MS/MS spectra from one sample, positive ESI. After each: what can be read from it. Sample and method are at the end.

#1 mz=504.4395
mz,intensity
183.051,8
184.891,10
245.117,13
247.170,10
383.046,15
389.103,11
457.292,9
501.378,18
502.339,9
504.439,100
Composition C30H59NNaO3+; not identified further. Another ion of the same compound would help confirm this. RT = 8.7 min

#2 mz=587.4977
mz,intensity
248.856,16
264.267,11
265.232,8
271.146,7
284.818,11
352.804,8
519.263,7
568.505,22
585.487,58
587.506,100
Ion formula probably C36H68NaO4+. A better scan would help confirm this. RT = 9.2 min

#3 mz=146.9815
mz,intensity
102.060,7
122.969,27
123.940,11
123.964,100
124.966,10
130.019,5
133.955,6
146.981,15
Reads as inorganic or metal-containing ion. RT = 8.6 min

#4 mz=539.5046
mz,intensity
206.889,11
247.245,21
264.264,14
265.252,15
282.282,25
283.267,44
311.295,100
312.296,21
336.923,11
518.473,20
Ion formula probably C34H67O4+. Much of the strong signal is not assigned to this ion. RT = 9.3 min

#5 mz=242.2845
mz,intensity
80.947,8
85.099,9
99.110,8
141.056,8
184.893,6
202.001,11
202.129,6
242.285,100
Ion formula probably C16H36N+. RT = 8.4 min

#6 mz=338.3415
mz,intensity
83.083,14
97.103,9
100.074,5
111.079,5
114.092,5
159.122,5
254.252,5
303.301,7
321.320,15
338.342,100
Ion formula probably C22H44NO+. RT = 8.3 min

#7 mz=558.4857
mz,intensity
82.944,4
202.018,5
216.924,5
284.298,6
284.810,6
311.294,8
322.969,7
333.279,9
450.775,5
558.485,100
Composition C34H65NNaO3+; not identified further. Another ion of the same compound would help confirm this. RT = 9.3 min

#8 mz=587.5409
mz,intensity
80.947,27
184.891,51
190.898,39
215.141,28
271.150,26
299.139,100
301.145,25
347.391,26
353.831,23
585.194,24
Ion formula probably C37H72NaO3+. Another ion of the same compound would help confirm this. RT = 8.8 min

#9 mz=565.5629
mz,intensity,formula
117.090,9,C6H13O2+
226.952,9,
282.282,32,C18H36NO+
283.280,9,
299.306,13,C18H39N2O+
309.325,9,C20H41N2+
310.312,39,C20H40NO+
327.337,18,C20H43N2O+
563.370,9,
565.568,100,C36H73N2O2+ precursor
Ion formula probably C36H73N2O2+. A better scan would help confirm this. RT = 8.8 min.
Possible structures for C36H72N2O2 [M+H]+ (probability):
- N-[2-(hexadecanoylamino)ethyl]octadecanamide, CCCCCCCCCCCCCCCCCC(=O)NCCNC(=O)CCCCCCCCCCCCCCC: 0.16
- N-[4-(hexadecanoylamino)butyl]hexadecanamide, CCCCCCCCCCCCCCCC(=O)NCCCCNC(=O)CCCCCCCCCCCCCCC: 0.14
- none of these: 0.70

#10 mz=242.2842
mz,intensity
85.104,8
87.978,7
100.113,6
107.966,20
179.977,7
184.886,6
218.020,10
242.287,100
Ion formula probably C16H36N+. RT = 9.2 min

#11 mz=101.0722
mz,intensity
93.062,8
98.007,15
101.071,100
Composition C4H9N2O+; not identified further. A better scan would help confirm this. RT = 8.8 min

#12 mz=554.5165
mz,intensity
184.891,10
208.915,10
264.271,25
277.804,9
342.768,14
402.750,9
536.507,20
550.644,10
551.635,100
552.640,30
Ion formula probably C34H68NO4+. Much of the strong signal is not assigned to this ion. RT = 8.7 min

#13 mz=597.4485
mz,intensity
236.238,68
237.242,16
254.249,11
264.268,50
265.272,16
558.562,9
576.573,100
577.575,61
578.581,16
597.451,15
Ion formula probably C36H62NaO5+. Another ion of the same compound would help confirm this. Much of the strong signal is not assigned to this ion. RT = 9.0 min

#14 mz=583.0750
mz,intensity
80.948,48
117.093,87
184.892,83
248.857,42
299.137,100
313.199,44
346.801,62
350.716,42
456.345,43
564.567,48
Reads as inorganic or metal-containing ion. A better scan would help confirm this. RT = 8.8 min

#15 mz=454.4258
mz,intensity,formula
85.101,10,C6H13+
166.124,19,C10H16NO+
184.132,50,C10H18NO2+
270.315,39,C18H40N+
271.321,11,
408.419,17,C27H54NO+ (loss of CH2O2)
409.424,10,
436.414,100,C28H54NO2+ (loss of H2O)
437.415,31,
454.425,75,C28H56NO3+ precursor
Tentatively 10-(octadecylamino)-10-oxodecanoic acid, CCCCCCCCCCCCCCCCCCNC(=O)CCCCCCCCC(=O)O or a related isomer (C28H55NO3, [M+H]+). Class: Fatty Acyls. RT = 8.2 min.
Possible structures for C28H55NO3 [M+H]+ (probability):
- 10-(octadecylamino)-10-oxodecanoic acid, CCCCCCCCCCCCCCCCCCNC(=O)CCCCCCCCC(=O)O: 0.64
- none of these: 0.36

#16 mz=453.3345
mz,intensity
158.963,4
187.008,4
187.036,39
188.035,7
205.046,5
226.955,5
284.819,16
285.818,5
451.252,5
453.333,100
Ion formula probably C30H45O3+. A better scan would help confirm this. RT = 9.1 min

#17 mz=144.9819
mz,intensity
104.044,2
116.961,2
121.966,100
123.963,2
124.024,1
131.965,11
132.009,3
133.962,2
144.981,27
Reads as inorganic or metal-containing ion. RT = 8.8 min

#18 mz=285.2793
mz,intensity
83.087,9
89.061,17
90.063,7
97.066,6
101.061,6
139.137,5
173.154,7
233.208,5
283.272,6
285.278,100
Ion formula probably C18H37O2+. RT = 8.0 min

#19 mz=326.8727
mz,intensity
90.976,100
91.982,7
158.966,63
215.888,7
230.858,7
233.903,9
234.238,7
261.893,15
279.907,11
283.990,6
Reads as inorganic or metal-containing ion. RT = 9.2 min

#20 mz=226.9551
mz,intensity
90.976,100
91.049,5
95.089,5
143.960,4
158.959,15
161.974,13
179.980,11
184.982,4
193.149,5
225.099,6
Reads as inorganic or metal-containing ion. RT = 9.1 min

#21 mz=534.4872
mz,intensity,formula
226.947,17,
236.237,100,C16H30N+
237.231,11,
254.248,24,C16H32NO+
282.280,12,C18H36NO+
299.303,13,
352.805,10,
516.474,39,C34H62NO2+ (loss of H2O)
517.483,31,
532.377,11,
A weak lead: Cer 34:3;O2, C34H63NO3, [M+H]+. RT = 8.9 min

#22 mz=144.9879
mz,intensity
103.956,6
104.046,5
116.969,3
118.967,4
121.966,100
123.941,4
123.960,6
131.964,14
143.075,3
Reads as inorganic or metal-containing ion. RT = 8.5 min

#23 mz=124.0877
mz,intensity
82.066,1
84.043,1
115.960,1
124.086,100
Ion formula probably C6H10N3+. RT = 8.8 min

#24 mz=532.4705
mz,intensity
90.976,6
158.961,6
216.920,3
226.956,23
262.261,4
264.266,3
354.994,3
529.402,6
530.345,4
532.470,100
Composition C32H63NNaO3+; not identified further. Another ion of the same compound would help confirm this. RT = 9.2 min

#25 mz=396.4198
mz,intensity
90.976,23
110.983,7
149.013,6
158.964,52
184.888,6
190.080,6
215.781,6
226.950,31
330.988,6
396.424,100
Ion formula probably C26H54NO+. A better scan would help confirm this. Much of the strong signal is not assigned to this ion. RT = 9.3 min

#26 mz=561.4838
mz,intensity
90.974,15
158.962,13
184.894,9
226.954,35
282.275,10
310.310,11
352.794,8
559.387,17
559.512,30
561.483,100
Ion formula probably C34H66NaO4+. Another ion of the same compound would help confirm this. RT = 9.1 min

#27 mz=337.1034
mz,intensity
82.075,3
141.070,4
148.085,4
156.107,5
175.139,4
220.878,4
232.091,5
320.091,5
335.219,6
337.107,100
Ion formula probably C18H18NaO5+. A better scan would help confirm this. RT = 8.5 min

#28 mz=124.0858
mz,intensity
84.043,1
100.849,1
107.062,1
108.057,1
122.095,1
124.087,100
Composition C6H10N3+; not identified further. A better scan would help confirm this. RT = 8.9 min

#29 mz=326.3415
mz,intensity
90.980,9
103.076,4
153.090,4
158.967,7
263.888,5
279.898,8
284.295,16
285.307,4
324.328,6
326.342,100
Ion formula probably C21H44NO+. A better scan would help confirm this. RT = 8.3 min

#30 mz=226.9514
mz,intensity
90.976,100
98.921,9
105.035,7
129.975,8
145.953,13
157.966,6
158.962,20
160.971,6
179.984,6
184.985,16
Reads as salt cluster ion (C3HO4F3Na3+). A better scan would help confirm this. RT = 9.0 min

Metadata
Organism: Homo sapiens
Mass spectrometer: impact
Sample metadata: method: C18 reverse phase, ESI positive, Maxis Impact HD; time: day 0; clinical group: healthy; extract: ethanol-water (9:1); material: feces
Title: Malawi Legume Study
